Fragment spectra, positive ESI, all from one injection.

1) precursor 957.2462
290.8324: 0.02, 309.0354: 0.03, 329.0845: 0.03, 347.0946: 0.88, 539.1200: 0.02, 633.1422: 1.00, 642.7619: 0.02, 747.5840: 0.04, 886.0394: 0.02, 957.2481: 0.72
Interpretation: Likely formula C39H50O26 ([M+Na]+, ion C39H50NaO26+). Observed at 192 s.
Annotated peaks: 957.2481 = C39H50NaO26+ precursor; 633.1422 = C27H30NaO16+; 347.0946 = C12H20NaO10+
Chance of each structure for C39H50O26 [M+Na]+: 6% Kaempferol 7-cellobioside 3-sophoroside, O=c1c(OC2OC(CO)C(O)C(O)C2OC2OC(CO)C(O)C(O)C2O)c(-c2ccc(O)cc2)oc2cc(OC3OC(CO)C(OC4OC(CO)C(O)C(O)C4O)C(O)C3O)cc(O)c12; 4% O=c1c(OC2OC(COC3OC(CO)C(O)C(O)C3O)C(O)C(O)C2O)c(-c2ccc(O)cc2)oc2cc(OC3OC(CO)C(O)C(O)C3OC3OC(CO)C(O)C(O)C3O)cc(O)c12 (in silico); 90% something else

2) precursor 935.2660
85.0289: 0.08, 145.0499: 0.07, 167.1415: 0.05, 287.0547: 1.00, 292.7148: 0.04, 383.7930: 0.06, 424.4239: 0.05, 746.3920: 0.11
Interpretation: [M+H]+ of C39H50O26; a weak lead is O=c1c(OC2OC(CO)C(O)C(O)C2OC2OC(CO)C(O)C(O)C2OC2OC(CO)C(O)C(O)C2O)c(-c2ccc(O)cc2)oc2cc(OC3OC(CO)C(O)C(O)C3O)cc(O)c12 or something close to it. Observed at 195 s.
Annotated peaks: 287.0547 = C15H11O6+; 145.0499 = C6H9O4+; 85.0289 = C4H5O2+

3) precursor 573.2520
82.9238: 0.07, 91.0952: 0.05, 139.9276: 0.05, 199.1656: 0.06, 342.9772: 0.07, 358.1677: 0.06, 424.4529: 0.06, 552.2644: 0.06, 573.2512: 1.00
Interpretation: Ion formula C25H42NaO13+; adduct and structure open. Another ion of the same compound would help confirm this. Observed at 202 s.

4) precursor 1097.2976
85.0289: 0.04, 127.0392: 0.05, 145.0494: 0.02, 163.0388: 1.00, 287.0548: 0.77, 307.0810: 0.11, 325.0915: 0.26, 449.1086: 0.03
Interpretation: [M+H]+ of C48H56O29; a weak lead is O=C(C=Cc1ccc(O)c(O)c1)OC1C(OC2C(Oc3c(-c4ccc(O)cc4)oc4cc(OC5OC(CO)C(OC6OC(CO)C(O)C(O)C6O)C(O)C5O)cc(O)c4c3=O)OC(CO)C(O)C2O)OC(CO)C(O)C1O or something close to it. Observed at 208 s.
Annotated peaks: 325.0915 = C15H17O8+; 307.0810 = C15H15O7+; 287.0548 = C15H11O6+; 163.0388 = C9H7O3+; 127.0392 = C6H7O3+

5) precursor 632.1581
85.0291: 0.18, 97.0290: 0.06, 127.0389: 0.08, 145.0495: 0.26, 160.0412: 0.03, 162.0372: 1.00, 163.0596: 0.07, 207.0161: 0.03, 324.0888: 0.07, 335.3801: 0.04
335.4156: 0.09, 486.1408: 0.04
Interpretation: Fragments with one fitting formula: 97.0290 C5H5O2+, 85.0291 C4H5O2+. No formula scored well. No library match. Observed at 209 s.

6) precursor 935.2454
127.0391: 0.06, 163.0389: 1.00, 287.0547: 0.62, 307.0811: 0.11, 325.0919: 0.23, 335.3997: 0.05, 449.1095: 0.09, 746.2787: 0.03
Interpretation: [M+H]+ of C42H46O24; a weak lead is O=C(C=Cc1ccc(O)c(O)c1)OC1C(OC2C(Oc3c(-c4ccc(O)cc4)oc4cc(OC5OC(CO)C(O)C(O)C5O)cc(O)c4c3=O)OC(CO)C(O)C2O)OC(CO)C(O)C1O or something close to it. Observed at 211 s.
Annotated peaks: 449.1095 = C21H21O11+; 325.0919 = C15H17O8+; 307.0811 = C15H15O7+; 287.0547 = C15H11O6+; 163.0389 = C9H7O3+; 127.0391 = C6H7O3+
Chance of each structure for C42H46O24 [M+H]+: 36% O=C(C=Cc1ccc(O)c(O)c1)OC1C(OC2C(Oc3c(-c4ccc(O)cc4)oc4cc(OC5OC(CO)C(O)C(O)C5O)cc(O)c4c3=O)OC(CO)C(O)C2O)OC(CO)C(O)C1O; 6% O=C(C=Cc1ccc(O)c(O)c1)OC1C(O)C(CO)OC(OC2C(Oc3c(-c4ccc(O)cc4)oc4cc(OC5OC(CO)C(O)C(O)C5O)cc(O)c4c3=O)OC(CO)C(O)C2O)C1O; 6% O=C(C=Cc1ccc(O)c(O)c1)OCC1OC(OC2C(Oc3c(-c4ccc(O)cc4)oc4cc(OC5OC(CO)C(O)C(O)C5O)cc(O)c4c3=O)OC(CO)C(O)C2O)C(O)C(O)C1O; 6% O=C(C=Cc1ccc(O)c(O)c1)OCC1OC(Oc2c(-c3ccc(O)cc3)oc3cc(OC4OC(CO)C(O)C(O)C4O)cc(O)c3c2=O)C(OC2OC(CO)C(O)C(O)C2O)C(O)C1O; 46% something else

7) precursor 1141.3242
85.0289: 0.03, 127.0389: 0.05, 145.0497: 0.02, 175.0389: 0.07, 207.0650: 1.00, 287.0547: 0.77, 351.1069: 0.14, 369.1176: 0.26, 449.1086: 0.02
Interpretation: [M+H]+ of C50H60O30; a weak lead is COc1cc(C=CC(=O)OC2C(OC3C(Oc4c(-c5ccc(O)cc5)oc5cc(OC6OC(CO)C(OC7OC(CO)C(O)C(O)C7O)C(O)C6O)cc(O)c5c4=O)OC(CO)C(O)C3O)OC(CO)C(O)C2O)cc(OC)c1O or something close to it. Observed at 216 s.
Annotated peaks: 369.1176 = C17H21O9+; 351.1069 = C17H19O8+; 287.0547 = C15H11O6+; 207.0650 = C11H11O4+; 175.0389 = C10H7O3+; 127.0389 = C6H7O3+

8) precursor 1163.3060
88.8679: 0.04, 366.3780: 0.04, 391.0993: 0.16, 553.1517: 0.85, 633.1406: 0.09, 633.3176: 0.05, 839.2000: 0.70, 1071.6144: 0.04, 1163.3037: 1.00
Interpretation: Tentative composition C50H60NaO30+. Observed at 216 s.

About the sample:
Source: Brassica oleracea
Instrument: Orbitrap Fusion
Setting: botanical garden, adult live plants
Material: leaf
Project: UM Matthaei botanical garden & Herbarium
